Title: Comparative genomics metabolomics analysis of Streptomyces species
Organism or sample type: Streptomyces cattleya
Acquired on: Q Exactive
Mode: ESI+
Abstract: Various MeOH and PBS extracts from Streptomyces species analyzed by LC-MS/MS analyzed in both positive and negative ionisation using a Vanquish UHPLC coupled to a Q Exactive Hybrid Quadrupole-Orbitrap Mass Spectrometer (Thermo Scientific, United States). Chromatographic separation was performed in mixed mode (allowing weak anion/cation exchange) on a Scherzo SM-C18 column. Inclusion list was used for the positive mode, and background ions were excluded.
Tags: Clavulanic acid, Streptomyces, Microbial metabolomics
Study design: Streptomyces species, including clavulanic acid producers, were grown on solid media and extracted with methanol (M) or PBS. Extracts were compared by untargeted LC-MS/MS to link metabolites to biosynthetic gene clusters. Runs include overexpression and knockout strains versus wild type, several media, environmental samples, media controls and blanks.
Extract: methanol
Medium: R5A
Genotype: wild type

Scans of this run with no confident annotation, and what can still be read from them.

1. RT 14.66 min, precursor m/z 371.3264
{"Mz": [71.0862, 73.0403, 75.0559, 83.0861, 85.1017, 87.0558, 91.0507, 97.1016, 213.2325, 224.2372, 240.2687, 241.2638, 283.2743, 301.2849], "intensity": [3, 10, 15, 4, 3, 18, 13, 3, 9, 3, 8, 9, 100, 68], "annotation": ["", "C2H5N2O+", "C2H7N2O+", "C6H11+", "", "C3H7N2O+", "C2H7N2O2+", "", "C13H29N2+", "", "C16H34N+", "C15H33N2+", "C17H35N2O+", "C17H37N2O2+"]}
Which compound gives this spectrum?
Best ion formula, uncertain: C21H43N2O3+. Confidence 0.81.

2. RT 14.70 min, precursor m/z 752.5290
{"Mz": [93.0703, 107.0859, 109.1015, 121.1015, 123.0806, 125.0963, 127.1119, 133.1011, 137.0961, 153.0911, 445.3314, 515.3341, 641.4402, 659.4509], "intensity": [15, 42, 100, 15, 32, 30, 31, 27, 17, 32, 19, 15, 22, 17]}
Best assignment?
Small ions: 137.0961 C9H13O+, 133.1011 C10H13+, 127.1119 C8H15O+, 125.0963 C8H13O+, 123.0806 C8H11O+, 121.1015 C9H13+, 109.1015 C8H13+, 107.0859 C8H11+, 93.0703 C7H9+. No confident formula. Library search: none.

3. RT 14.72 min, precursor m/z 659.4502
{"Mz": [81.0705, 95.0860, 107.0859, 109.0652, 109.1016, 121.1015, 123.0806, 125.0963, 127.1118, 133.1013, 135.0806, 137.0962, 151.1117, 153.0911], "intensity": [12, 14, 35, 15, 100, 14, 23, 18, 26, 22, 14, 12, 14, 24], "annotation": ["C6H9+", "C7H11+", "C8H11+", "C7H9O+", "C8H13+", "C9H13+", "C8H11O+", "C8H13O+", "C8H15O+", "C10H13+", "C9H11O+", "C9H13O+", "C10H15O+", "C9H13O2+"]}
What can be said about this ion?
Ion C39H63O8+, likely [M+H]+ of C39H62O8; structure open. Confidence 0.75.
Chance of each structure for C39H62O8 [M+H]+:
- 0.35 C=CC=CCCC1OC2CCC3(C)OC4C(O)CC5(C)OC(CCC=C(C)C(C)=CCO)C(C)CC5OC4CC3OC2CCC1(C)O
- 0.65 not listed

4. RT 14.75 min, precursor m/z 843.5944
{"Mz": [79.0552, 81.0707, 83.0863, 93.0705, 95.0863, 97.1020, 107.0859, 109.1016, 125.0963, 211.0957, 227.1286, 335.2196, 655.4949, 843.5952], "intensity": [7, 10, 8, 6, 7, 8, 5, 5, 5, 5, 5, 18, 4, 100], "annotation": ["C6H7+", "C6H9+", "C6H11+", "C7H9+", "C7H11+", "C7H13+", "C8H11+", "C8H13+", "C8H13O+", "", "C12H19O4+", "", "", "C45H83N2O12+ precursor"]}
Annotation?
Best ion formula, uncertain: C45H83N2O12+. Another ion of the same compound would help confirm this. Confidence 0.75.

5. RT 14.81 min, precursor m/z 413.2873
{"Mz": [72.0815, 82.0657, 86.0971, 99.0921, 100.0762, 123.0421, 128.1073, 141.1134, 142.0978, 181.1333, 198.1603, 353.2550, 395.2759, 413.2880], "intensity": [100, 10, 27, 62, 11, 5, 11, 11, 6, 6, 6, 18, 50, 61], "annotation": ["C4H10N+", "C5H8N+", "C5H12N+", "C5H11N2+", "C5H10NO+", "", "C7H14NO+", "C6H13N4+", "C6H12N3O+", "C10H17N2O+", "C10H20N3O+", "C18H33N4O3+", "", "C19H37N6O4+ precursor"]}
Annotation?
Likely Leupeptin analogue LVR (or VLR), CC(=O)NC(CC(C)C)C(=O)NC(C(=O)NC(C=O)CCCN=C(N)N)C(C)C or a close isomer (C19H36N6O4, [M+H]+). Class: Carboxylic acids and derivatives. Confidence 0.71.

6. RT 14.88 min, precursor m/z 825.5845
{"Mz": [71.0862, 79.0550, 81.0706, 83.0863, 91.0549, 93.0704, 95.0862, 97.1017, 109.1017, 135.1169, 333.2037, 543.3310, 653.4777, 825.5837], "intensity": [5, 4, 8, 6, 5, 5, 9, 6, 16, 5, 12, 7, 7, 100], "annotation": ["C5H11+", "C6H7+", "C6H9+", "C6H11+", "C7H7+", "C7H9+", "C7H11+", "C7H13+", "C8H13+", "C10H15+", "", "", "", "C45H81N2O11+ precursor"]}
What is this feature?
Best ion formula, uncertain: C45H81N2O11+. Another ion of the same compound would help confirm this. Confidence 0.58.

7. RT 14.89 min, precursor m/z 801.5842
{"Mz": [71.0862, 79.0549, 81.0704, 83.0864, 93.0707, 95.0862, 97.1016, 107.0862, 109.1015, 335.2198, 489.3539, 545.3460, 629.4744, 801.5837], "intensity": [6, 4, 9, 5, 5, 6, 2, 4, 13, 15, 4, 7, 6, 100], "annotation": ["C5H11+", "C6H7+", "C6H9+", "C6H11+", "C7H9+", "C7H11+", "C7H13+", "C8H11+", "C8H13+", "", "C25H49N2O7+", "", "C34H65N2O8+", "C43H81N2O11+ precursor"]}
Identity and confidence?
Best ion formula, uncertain: C43H81N2O11+. Another ion of the same compound would help confirm this. Confidence 0.76.

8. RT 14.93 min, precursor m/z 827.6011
{"Mz": [79.0551, 81.0706, 83.0861, 93.0705, 95.0860, 97.1020, 98.9847, 109.1016, 121.1019, 195.0997, 335.2196, 545.3430, 655.4907, 827.6006], "intensity": [5, 9, 6, 7, 10, 4, 8, 15, 4, 4, 11, 8, 4, 100], "annotation": ["C6H7+", "C6H9+", "C6H11+", "C7H9+", "C7H11+", "C7H13+", "", "C8H13+", "C9H13+", "C9H16NaO3+", "C18H32NaO4+", "", "C39H68NaO6+", "C48H84NaO9+ precursor"]}
Which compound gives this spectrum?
Best ion formula, uncertain: C48H84NaO9+.

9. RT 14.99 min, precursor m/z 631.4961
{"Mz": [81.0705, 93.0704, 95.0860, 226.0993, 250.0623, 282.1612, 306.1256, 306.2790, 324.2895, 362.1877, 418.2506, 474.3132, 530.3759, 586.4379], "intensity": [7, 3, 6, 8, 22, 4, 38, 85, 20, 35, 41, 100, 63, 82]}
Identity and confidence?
Small ions: 95.0860 C7H11+, 81.0705 C6H9+. No confident formula. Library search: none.

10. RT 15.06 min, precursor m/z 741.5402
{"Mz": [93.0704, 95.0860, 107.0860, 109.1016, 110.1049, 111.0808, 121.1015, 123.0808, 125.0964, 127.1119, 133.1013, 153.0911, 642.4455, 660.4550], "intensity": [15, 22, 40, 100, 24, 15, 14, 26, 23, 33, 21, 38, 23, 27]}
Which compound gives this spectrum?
Small ions: 133.1013 C10H13+, 127.1119 C8H15O+, 125.0964 C8H13O+, 123.0808 C8H11O+, 121.1015 C9H13+, 111.0808 C7H11O+, 109.1016 C8H13+, 107.0860 C8H11+, 95.0860 C7H11+, 93.0704 C7H9+. Candidate ion formulas, none certain: C44H73N2O7+ (84% of fragment height). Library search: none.

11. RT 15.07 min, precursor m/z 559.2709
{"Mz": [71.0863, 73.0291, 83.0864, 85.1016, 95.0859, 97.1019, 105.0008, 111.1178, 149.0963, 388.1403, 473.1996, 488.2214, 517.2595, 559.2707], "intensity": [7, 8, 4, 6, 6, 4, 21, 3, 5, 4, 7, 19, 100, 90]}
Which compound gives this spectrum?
Small ions: 149.0963 C10H13O+, 95.0859 C7H11+, 85.1016 C6H13+. No confident formula. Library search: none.

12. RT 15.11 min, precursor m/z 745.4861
{"Mz": [237.1098, 383.2545, 553.3869, 585.4128, 629.4026, 669.4705, 713.4599, 727.4736, 745.4851], "intensity": [11, 2, 1, 10, 7, 4, 100, 1, 19], "annotation": ["C11H18NaO4+", "", "", "C34H58NaO6+", "C35H58NaO8+", "", "C40H66NaO9+", "", "C41H70NaO10+ precursor"]}
Annotation?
Ion C41H70NaO10+, likely [M+Na]+ of C41H70O10; structure open. Confidence 0.77.
Chance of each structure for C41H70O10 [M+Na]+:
- 0.09 COC1CC(CC2CCC(C)C(C(C)C(=O)O)O2)OC2(OC(C)(C3CCC(C)(C4OC(C5OC(C)(OC)C(C)CC5C)CC4C)O3)CC2C)C1C (in silico)
- 0.07 Nigericin, (28S)-, COC1CC(CC2CCC(C)C(C(C)C(C)=O)O2)OC2(OC(C)(C3CCC(C)(C4OC(C5OC(O)(CO)C(C)CC5C)CC4C)O3)CC2C)C1C
- 0.05 Grisorixin methyl ester, COC(=O)C(C)C1OC(CC2CC(OC)C(C)C3(O2)OC(C)(C2CCC(C)(C4OC(C5OC(C)(O)C(C)CC5C)CC4C)O2)CC3C)CCC1C
- 0.03 COC1CC(CC(O)CCC(C)C=C(C)C(=O)O)OC2(OC(C)(C3CCC(C)(C4OC(C5OC(C)(OC)C(C)CC5C)CC4C)O3)CC2C)C1C (in silico)
- 0.76 not listed

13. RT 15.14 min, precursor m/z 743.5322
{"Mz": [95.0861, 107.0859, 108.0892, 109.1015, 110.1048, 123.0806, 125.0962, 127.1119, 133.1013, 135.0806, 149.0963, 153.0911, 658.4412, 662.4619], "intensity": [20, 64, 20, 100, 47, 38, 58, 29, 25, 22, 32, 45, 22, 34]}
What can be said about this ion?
Small ions: 149.0963 C10H13O+, 135.0806 C9H11O+, 133.1013 C10H13+, 127.1119 C8H15O+, 125.0962 C8H13O+, 123.0806 C8H11O+, 109.1015 C8H13+, 107.0859 C8H11+, 95.0861 C7H11+. Candidate ion formulas, none certain: C41H75O11+ (78% of fragment height). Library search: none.

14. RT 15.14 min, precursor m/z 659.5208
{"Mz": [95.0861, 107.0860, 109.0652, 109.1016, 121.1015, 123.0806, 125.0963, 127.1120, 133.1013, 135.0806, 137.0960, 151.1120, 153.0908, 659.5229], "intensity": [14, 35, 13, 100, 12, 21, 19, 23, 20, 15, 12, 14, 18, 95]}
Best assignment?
Small ions: 151.1120 C10H15O+, 137.0960 C9H13O+, 135.0806 C9H11O+, 133.1013 C10H13+, 127.1120 C8H15O+, 125.0963 C8H13O+, 123.0806 C8H11O+, 121.1015 C9H13+, 109.1016 C8H13+, 109.0652 C7H9O+, 107.0860 C8H11+, 95.0861 C7H11+. Candidate ion formulas, none certain: C36H71N2O8+ (91% of fragment height). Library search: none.

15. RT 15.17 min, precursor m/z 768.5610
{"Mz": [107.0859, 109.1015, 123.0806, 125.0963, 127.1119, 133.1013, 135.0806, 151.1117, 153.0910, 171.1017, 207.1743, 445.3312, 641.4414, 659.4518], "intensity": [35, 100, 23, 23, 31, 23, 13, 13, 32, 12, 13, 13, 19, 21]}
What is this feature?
Small ions: 171.1017 C9H15O3+, 151.1117 C10H15O+, 135.0806 C9H11O+, 133.1013 C10H13+, 127.1119 C8H15O+, 125.0963 C8H13O+, 123.0806 C8H11O+, 109.1015 C8H13+, 107.0859 C8H11+. No confident formula. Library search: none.

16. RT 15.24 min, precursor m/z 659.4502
{"Mz": [81.0704, 95.0860, 107.0859, 109.0652, 109.1016, 119.0859, 123.0807, 125.0964, 127.1120, 133.1014, 135.0807, 151.1119, 153.0911, 207.1744], "intensity": [10, 13, 37, 14, 100, 14, 21, 20, 31, 23, 14, 9, 26, 10], "annotation": ["C6H9+", "C7H11+", "C8H11+", "C7H9O+", "C8H13+", "C9H11+", "C8H11O+", "C8H13O+", "C8H15O+", "C10H13+", "C9H11O+", "C10H15O+", "C9H13O2+", "C14H23O+"]}
Best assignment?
Ion C39H63O8+, likely [M+H]+ of C39H62O8; structure open. Confidence 0.75.
Chance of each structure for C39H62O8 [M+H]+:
- 0.35 C=CC=CCCC1OC2CCC3(C)OC4C(O)CC5(C)OC(CCC=C(C)C(C)=CCO)C(C)CC5OC4CC3OC2CCC1(C)O
- 0.65 not listed

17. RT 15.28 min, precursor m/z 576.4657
{"Mz": [71.0862, 73.0291, 77.0062, 83.0862, 85.1016, 95.0860, 97.1016, 105.0009, 111.1175, 123.0114, 273.1882, 291.1988, 345.2103, 531.4098], "intensity": [17, 17, 6, 7, 15, 5, 11, 100, 6, 10, 6, 5, 13, 9], "annotation": ["C5H11+", "C3H5O2+", "C2H5OS+", "C6H11+", "C6H13+", "C7H11+", "C7H13+", "C3H5O2S+", "C8H15+", "C3H7O3S+", "C15H29O2S+", "", "", "C30H59O5S+"]}
Identity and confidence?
Ion C32H66NO5S+, likely [M+NH4]+ of C32H62O5S; structure open. Class: Carboxylic acids and derivatives. Confidence 0.89.
Chance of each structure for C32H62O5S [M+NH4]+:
- 0.20 CCCCCCCCCCCCCCOC(=O)CCS(=O)CCC(=O)OCCCCCCCCCCCC (in silico)
- 0.80 not listed

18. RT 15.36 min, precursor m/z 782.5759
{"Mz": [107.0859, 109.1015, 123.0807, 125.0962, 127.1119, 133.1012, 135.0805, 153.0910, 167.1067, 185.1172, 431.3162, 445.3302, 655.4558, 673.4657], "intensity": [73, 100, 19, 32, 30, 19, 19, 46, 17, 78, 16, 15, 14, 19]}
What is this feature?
Small ions: 135.0805 C9H11O+, 133.1012 C10H13+, 127.1119 C8H15O+, 125.0962 C8H13O+, 123.0807 C8H11O+, 109.1015 C8H13+, 107.0859 C8H11+. No confident formula. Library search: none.

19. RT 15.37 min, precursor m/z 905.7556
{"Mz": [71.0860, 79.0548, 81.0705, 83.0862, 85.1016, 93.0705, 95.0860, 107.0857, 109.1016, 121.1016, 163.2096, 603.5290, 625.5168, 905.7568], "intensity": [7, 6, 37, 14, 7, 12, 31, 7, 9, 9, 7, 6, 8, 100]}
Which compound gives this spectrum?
Small ions: 121.1016 C9H13+, 109.1016 C8H13+, 107.0857 C8H11+, 95.0860 C7H11+, 93.0705 C7H9+, 85.1016 C6H13+, 83.0862 C6H11+, 81.0705 C6H9+, 79.0548 C6H7+, 71.0860 C5H11+. No confident formula. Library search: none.

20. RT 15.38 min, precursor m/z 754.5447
{"Mz": [95.0859, 107.0859, 109.1015, 110.1047, 123.0807, 125.0962, 127.1114, 133.1011, 135.0805, 149.0958, 153.0911, 167.1065, 185.1175, 186.1211], "intensity": [24, 100, 86, 34, 35, 52, 30, 24, 27, 26, 55, 23, 48, 31], "annotation": ["C7H11+", "C8H11+", "C8H13+", "", "C8H11O+", "C8H13O+", "C8H15O+", "C10H13+", "C9H11O+", "C10H13O+", "C9H13O2+", "C10H15O2+", "C10H17O3+", ""]}
Which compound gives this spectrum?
Ion C42H76NO10+, likely [M+NH4]+ of C42H72O10; structure open. Confidence 0.78.

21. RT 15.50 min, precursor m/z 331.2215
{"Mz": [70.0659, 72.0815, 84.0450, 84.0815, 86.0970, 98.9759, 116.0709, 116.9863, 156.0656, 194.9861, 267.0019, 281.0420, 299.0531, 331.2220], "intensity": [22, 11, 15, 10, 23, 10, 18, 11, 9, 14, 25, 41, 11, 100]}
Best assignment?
Small ions: 156.0656 C7H10NO3+, 116.0709 C5H10NO2+, 86.0970 C5H12N+, 84.0450 C4H6NO+. Commonly read as 86.0970 (leucine or isoleucine immonium), 84.0450 (glutamate or glutamine fragment), though other structures fit. No confident formula. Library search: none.

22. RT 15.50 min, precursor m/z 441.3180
{"Mz": [70.0658, 72.0815, 82.0657, 84.0449, 84.0814, 86.0970, 99.0922, 100.0762, 113.1077, 116.0709, 120.0811, 381.2863, 423.3066, 441.3172], "intensity": [63, 39, 10, 22, 22, 100, 32, 8, 13, 22, 15, 12, 32, 36], "annotation": ["C4H8N+", "C4H10N+", "C5H8N+", "C4H6NO+", "C5H10N+", "C5H12N+", "C5H11N2+", "C5H10NO+", "C6H13N2+", "C5H10NO2+", "C8H10N+", "C20H37N4O3+", "", "C21H41N6O4+ precursor"]}
Annotation?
Likely Leupeptin Pr-LL, CCC(=O)NC(CC(C)C)C(=O)NC(CC(C)C)C(=O)NC(C=O)CCCNC(=N)N or a close isomer (C21H40N6O4, [M+H]+). Class: Carboxylic acids and derivatives. Confidence 0.82.

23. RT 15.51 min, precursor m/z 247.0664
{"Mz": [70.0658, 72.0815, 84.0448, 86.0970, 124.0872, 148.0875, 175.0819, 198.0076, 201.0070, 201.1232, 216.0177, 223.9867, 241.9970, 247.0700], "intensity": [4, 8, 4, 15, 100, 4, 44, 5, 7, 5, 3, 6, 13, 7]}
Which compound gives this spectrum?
No confident formula. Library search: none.

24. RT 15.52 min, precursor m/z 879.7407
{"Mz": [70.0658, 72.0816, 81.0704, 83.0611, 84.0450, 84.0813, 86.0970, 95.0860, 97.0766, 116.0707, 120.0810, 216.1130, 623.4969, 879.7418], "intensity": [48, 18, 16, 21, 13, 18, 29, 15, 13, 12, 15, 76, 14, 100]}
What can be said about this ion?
Small ions: 120.0810 C8H10N+, 116.0707 C5H10NO2+, 97.0766 C5H9N2+, 95.0860 C7H11+, 86.0970 C5H12N+, 84.0813 C5H10N+, 84.0450 C4H6NO+, 81.0704 C6H9+. Commonly read as 120.0810 (phenylalanine immonium), 86.0970 (leucine or isoleucine immonium), 84.0813 (lysine or pipecolate immonium), though other structures fit. No confident formula. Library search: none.

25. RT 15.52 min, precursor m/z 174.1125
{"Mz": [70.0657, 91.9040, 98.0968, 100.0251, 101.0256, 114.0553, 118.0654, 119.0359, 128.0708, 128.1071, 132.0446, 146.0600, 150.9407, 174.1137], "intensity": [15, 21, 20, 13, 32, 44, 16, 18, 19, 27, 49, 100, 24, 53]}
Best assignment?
Ion C8H16NO3+, likely [M+H]+ of C8H15NO3; structure open.

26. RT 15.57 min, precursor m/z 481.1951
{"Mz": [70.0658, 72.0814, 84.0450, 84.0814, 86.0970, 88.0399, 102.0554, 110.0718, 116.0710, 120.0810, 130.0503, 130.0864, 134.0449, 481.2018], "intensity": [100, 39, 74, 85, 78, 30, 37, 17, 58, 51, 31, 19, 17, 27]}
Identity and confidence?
Small ions: 130.0864 C6H12NO2+, 130.0503 C5H8NO3+, 120.0810 C8H10N+, 116.0710 C5H10NO2+, 110.0718 C5H8N3+, 102.0554 C4H8NO2+, 88.0399 C3H6NO2+, 86.0970 C5H12N+, 84.0814 C5H10N+, 84.0450 C4H6NO+. Commonly read as 120.0810 (phenylalanine immonium), 110.0718 (histidine immonium), 86.0970 (leucine or isoleucine immonium), though other structures fit. No confident formula. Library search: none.

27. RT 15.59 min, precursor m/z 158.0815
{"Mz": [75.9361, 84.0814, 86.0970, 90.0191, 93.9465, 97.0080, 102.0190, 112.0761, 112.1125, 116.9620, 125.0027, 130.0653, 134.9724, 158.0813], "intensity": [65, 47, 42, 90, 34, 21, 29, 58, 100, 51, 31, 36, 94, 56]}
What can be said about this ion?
Ion C7H12NO3+, likely [M+H]+ of C7H11NO3; structure open.

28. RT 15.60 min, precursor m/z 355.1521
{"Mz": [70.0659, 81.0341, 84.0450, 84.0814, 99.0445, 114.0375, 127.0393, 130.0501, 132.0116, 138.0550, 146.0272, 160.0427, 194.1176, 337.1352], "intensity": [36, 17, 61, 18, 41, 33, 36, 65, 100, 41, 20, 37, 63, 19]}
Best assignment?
Small ions: 138.0550 C7H8NO2+, 130.0501 C5H8NO3+, 127.0393 C6H7O3+, 99.0445 C5H7O2+, 84.0814 C5H10N+, 84.0450 C4H6NO+. Commonly read as 84.0814 (lysine or pipecolate immonium), 84.0450 (glutamate or glutamine fragment), though other structures fit. No confident formula. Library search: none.

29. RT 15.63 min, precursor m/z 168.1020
{"Mz": [70.0658, 81.0341, 81.0705, 82.0375, 98.0605, 109.0287, 109.0652, 110.0321, 111.0444, 123.0806, 124.0840, 128.0424, 141.0377, 141.1021], "intensity": [100, 15, 20, 15, 40, 36, 28, 79, 28, 28, 54, 30, 23, 17], "annotation": ["C4H8N+", "C5H5O+", "C6H9+", "", "C5H8NO+", "C6H5O2+", "C7H9O+", "", "C6H7O2+", "C8H11O+", "", "", "", ""]}
Identity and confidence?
Ion C9H14NO2+, likely [M+H]+ of C9H13NO2; structure open. Confidence 0.87.
